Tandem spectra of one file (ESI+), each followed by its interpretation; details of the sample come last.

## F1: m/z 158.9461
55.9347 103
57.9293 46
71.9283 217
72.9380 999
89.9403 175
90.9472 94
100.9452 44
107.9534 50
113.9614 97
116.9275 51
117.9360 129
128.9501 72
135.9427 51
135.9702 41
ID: Likely inorganic or metal-containing ion. tR 1668 s.

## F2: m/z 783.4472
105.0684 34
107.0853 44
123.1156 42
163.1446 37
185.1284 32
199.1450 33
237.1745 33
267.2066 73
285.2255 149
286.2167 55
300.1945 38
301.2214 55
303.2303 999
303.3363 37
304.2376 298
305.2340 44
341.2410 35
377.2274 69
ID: Best ion formula, uncertain: C41H67O14+. A better scan would help confirm this. tR 1091 s.
Peaks: 107.0853 C8H11+; 123.1156 C9H15+; 303.2303 C20H31O2+

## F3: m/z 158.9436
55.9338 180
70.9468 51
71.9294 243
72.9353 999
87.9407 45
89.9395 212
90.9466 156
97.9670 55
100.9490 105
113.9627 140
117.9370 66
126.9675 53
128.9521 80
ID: Likely inorganic or metal-containing ion. tR 1667 s.

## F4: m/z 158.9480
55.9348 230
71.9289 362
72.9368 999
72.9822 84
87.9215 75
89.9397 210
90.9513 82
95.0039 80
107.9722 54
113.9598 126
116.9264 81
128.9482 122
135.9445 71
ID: Likely inorganic or metal-containing ion. tR 1664 s.

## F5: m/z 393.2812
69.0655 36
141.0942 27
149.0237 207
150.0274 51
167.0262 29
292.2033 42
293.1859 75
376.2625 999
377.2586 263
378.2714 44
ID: Best ion formula, uncertain: C21H37N4O3+. tR 1407 s.
Structure candidates for C21H33N3O3 [M+NH4]+, most likely first: CC(C)(C)C(=O)Nc1cc(NC(=O)C(C)(C)C)cc(NC(=O)C(C)(C)C)c1, p=25%; not listed, p=75%
Peaks: 149.0237 C8H5O3+; 292.2033 C16H26N3O2+; 293.1859 C16H25N2O3+; 376.2625 C21H34N3O3+; 377.2586 C20H33N4O3+

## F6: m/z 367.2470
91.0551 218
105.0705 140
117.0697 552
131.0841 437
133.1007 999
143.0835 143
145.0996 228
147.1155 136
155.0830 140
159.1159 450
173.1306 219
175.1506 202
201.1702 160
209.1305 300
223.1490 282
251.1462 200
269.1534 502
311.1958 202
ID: Best ion formula, uncertain: C21H35O5+. tR 1237 s.
Peaks: 91.0551 C7H7+; 105.0705 C8H9+; 117.0697 C9H9+; 131.0841 C10H11+; 133.1007 C10H13+; 143.0835 C11H11+; 145.0996 C11H13+; 147.1155 C11H15+; 159.1159 C12H15+; 173.1306 C13H17+; 269.1534 C18H21O2+

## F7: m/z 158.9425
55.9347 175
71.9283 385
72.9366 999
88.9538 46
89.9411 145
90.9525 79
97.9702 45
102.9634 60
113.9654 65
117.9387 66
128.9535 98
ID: Likely inorganic or metal-containing ion. tR 1666 s.

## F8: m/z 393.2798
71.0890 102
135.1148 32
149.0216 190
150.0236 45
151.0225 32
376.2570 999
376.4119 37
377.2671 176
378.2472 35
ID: Best ion formula, uncertain: C21H37N4O3+. tR 1405 s.
Structure candidates for C21H33N3O3 [M+NH4]+, most likely first: CC(C)(C)C(=O)Nc1cc(NC(=O)C(C)(C)C)cc(NC(=O)C(C)(C)C)c1, p=25%; not listed, p=75%
Peaks: 376.2570 C21H34N3O3+

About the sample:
Species: Eremophila platycalyx
Acquired on: micrOTOF-Q II
Study design: Leaf extracts of 291 species and subspecies of the plant tribe Myoporeae, mainly Eremophila, were profiled by untargeted LC-MS/MS to build a molecular network of chemical diversity. Samples are grouped by phylogenetic clade, leaf traits, pollination, distribution and traditional use. Pooled QC samples are included.
Setting: eremean
Phylogenetic clade: h11
Material: leaf extract
Title: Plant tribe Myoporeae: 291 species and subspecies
